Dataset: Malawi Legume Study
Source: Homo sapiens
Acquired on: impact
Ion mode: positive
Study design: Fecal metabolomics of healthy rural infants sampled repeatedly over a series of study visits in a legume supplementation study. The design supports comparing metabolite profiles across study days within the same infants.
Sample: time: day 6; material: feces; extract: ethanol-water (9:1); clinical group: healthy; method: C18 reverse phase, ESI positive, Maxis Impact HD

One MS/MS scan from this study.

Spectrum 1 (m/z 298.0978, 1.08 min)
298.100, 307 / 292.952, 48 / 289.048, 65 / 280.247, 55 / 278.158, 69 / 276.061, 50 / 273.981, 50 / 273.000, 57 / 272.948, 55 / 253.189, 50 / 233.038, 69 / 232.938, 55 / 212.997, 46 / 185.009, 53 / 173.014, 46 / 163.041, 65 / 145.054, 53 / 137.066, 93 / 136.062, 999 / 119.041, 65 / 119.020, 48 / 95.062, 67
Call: C11H16N5O3S+; most likely C11H15N5O3S as [M+H]+. No structure assigned.
Structure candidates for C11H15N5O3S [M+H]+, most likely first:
- CSC(O)C1OC(n2cnc3c(N)ncnc32)CC1O 6%
- CSC1C(O)C(CO)OC1n1cnc2c(N)ncnc21 5%
- 5'-methylthioadenosine, CSCC1OC(n2cnc3c(N)ncnc32)C(O)C1O 4%
- something else 85%
Annotated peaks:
- 95.062 C5H7N2+
- 136.062 C5H6N5+
- 145.054 C4H9N4S+
- 173.014 C4H5N4O2S+
- 298.100 C11H16N5O3S+ (precursor)
